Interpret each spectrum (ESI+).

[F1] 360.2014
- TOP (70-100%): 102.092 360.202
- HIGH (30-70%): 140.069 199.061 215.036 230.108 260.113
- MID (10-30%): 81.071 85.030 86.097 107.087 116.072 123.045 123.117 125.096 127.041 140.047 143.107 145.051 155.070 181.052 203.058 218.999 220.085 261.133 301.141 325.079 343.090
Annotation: Tentative composition C17H30NO7+. This scan alone may not settle the call. Estimated probability 0.76. Elutes at 1.0 min.

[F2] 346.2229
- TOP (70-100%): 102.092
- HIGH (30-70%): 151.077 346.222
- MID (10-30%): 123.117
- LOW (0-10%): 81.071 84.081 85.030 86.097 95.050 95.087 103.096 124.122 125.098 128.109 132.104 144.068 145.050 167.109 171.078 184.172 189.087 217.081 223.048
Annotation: Likely formula C17H31NO6 ([M+H]+, ion C17H32NO6+). This scan alone may not settle the call. Estimated probability 0.92. Elutes at 1.0 min.
Ranked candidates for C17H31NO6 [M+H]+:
14% CC1(C)CC(OC(=O)CCC(=O)OCCO)CC(C)(C)N1CCO (in silico)
5% CC1(C)CC(OCCOC(=O)CCC(=O)O)CC(C)(C)N1CCO (in silico)
81% something else

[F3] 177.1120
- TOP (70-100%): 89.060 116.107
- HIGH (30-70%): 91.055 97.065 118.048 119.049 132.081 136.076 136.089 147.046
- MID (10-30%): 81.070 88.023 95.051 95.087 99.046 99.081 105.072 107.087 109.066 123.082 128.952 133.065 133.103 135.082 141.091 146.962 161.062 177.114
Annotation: Possibly a dimer of the ion at 89.060. Precursor loses 2 H2O to 141.091. Low-mass fragments fit 132.081 C9H10N+, 116.107 C6H14NO+, 99.081 C6H11O+, 89.060 C4H9O2+. Commonly read as 89.060 (polyethylene glycol unit), though other structures fit. Formula: undetermined. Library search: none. Elutes at 1.0 min.

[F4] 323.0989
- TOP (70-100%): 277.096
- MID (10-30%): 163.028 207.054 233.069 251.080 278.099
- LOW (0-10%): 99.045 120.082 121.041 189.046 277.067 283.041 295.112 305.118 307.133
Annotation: Likely metal adduct ion. Estimated probability 0.51. Elutes at 1.0 min.

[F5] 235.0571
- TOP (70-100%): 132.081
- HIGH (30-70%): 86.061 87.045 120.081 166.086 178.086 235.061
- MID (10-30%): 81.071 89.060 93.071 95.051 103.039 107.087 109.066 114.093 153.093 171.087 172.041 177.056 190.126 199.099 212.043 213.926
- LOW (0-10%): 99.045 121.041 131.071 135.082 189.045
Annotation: Low-mass fragments fit 171.087 C6H11N4O2+, 131.071 C6H11O3+, 103.039 C4H7O3+, 89.060 C4H9O2+. Commonly read as 89.060 (polyethylene glycol unit), though other structures fit. Formula: undetermined. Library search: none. Elutes at 1.0 min.

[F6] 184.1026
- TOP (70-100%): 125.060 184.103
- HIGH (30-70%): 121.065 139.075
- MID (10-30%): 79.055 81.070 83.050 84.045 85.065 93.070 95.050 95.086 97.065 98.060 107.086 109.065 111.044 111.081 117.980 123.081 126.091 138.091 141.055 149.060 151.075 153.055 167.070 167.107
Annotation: Tentative composition C6H11N6O+. What was isolated is the M+1 isotope of that ion. Elutes at 1.1 min.

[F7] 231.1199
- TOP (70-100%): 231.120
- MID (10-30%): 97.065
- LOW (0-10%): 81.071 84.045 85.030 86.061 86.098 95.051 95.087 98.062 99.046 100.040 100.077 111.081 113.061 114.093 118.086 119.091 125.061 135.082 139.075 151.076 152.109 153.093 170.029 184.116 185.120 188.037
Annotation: Formula: undetermined. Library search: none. Elutes at 1.1 min.

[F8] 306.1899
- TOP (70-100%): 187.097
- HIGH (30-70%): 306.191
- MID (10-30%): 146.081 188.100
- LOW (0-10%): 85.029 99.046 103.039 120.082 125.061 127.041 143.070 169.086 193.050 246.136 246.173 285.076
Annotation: Tentative composition C12H29NNaO6+. This ion alone may not settle the call. Estimated probability 0.83. Elutes at 1.1 min.

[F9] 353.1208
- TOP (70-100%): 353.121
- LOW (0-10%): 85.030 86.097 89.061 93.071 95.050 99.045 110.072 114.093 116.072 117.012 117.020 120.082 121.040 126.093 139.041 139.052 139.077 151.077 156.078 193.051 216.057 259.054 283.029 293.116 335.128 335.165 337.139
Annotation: Low-mass fragments fit 116.072 C5H10NO2+, 99.045 C5H7O2+, 95.050 C6H7O+. Formula: undetermined. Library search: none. Elutes at 1.1 min.

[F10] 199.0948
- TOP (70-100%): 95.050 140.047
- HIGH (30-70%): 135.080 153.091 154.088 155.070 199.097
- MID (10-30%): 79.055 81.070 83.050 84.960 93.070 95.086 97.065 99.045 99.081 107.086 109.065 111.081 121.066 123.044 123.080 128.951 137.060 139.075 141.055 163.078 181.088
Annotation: Low-mass fragments fit 141.055 C7H9O3+, 111.081 C7H11O+, 107.086 C8H11+, 99.081 C6H11O+. Formula: undetermined. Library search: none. Elutes at 1.1 min.

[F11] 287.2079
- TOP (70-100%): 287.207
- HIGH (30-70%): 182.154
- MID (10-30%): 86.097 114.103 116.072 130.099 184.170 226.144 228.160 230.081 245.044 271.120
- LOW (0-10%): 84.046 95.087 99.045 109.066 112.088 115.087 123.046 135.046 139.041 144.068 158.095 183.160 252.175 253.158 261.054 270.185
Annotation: Low-mass fragments fit 115.087 C5H11N2O+, 114.103 C5H12N3+, 86.097 C5H12N+. Commonly read as 86.097 (leucine or isoleucine immonium), though other structures fit. Formula: undetermined. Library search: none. Elutes at 1.1 min.

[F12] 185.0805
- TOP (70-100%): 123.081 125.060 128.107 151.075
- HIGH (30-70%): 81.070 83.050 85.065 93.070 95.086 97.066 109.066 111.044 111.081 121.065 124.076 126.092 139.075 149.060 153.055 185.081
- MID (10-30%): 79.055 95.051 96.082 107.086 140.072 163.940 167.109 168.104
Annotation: Precursor loses CH2O2 to 139.075, C2H4O2 to 125.060, CH2O2 + H2O to 121.065, C2H2O3 to 111.081. Fragment formulas: 125.060 C7H9O2+, 121.065 C8H9O+. Likely formula C9H12O4 ([M+H]+, ion C9H13O4+). Elutes at 1.1 min.

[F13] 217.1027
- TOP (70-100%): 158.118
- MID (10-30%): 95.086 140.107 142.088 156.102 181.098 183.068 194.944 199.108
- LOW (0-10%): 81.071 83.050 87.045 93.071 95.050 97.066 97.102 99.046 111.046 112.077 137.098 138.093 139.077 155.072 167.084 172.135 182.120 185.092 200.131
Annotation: Low-mass fragments fit 95.086 C7H11+, 95.050 C6H7O+. Formula: undetermined. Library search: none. Elutes at 1.1 min.

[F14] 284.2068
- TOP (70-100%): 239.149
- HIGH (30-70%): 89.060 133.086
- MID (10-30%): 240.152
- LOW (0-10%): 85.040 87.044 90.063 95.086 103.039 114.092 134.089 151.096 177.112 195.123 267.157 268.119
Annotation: Precursor loses C2H7N to 239.149. Fragments: 239.149 C10H23O6+, 89.060 C4H9O2+. [M+NH4]+ of C12H26O6; best candidate, uncertain: 3,6,9,12,15-Pentaoxaheptadecan-1-ol, CCOCCOCCOCCOCCOCCO. Likely class: Organooxygen compounds. Estimated probability 0.54. Elutes at 1.2 min.
Ranked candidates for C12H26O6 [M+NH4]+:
54% 3,6,9,12,15-Pentaoxaheptadecan-1-ol, CCOCCOCCOCCOCCOCCO
46% something else

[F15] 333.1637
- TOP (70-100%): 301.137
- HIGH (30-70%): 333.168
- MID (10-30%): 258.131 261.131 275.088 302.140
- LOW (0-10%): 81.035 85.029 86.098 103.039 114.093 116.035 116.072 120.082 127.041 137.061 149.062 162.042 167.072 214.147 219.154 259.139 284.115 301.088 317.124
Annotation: Low-mass fragments fit 116.035 C4H6NO3+, 103.039 C4H7O3+, 85.029 C4H5O2+. Formula: undetermined. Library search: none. Elutes at 1.2 min.

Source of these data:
Organism or sample type: Homo sapiens
Acquired on: Q Exactive
Preparation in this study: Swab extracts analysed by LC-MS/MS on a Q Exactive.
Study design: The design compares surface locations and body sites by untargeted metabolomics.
Sample metadata: material: skin swab
Title: MS Human habitat Group 3
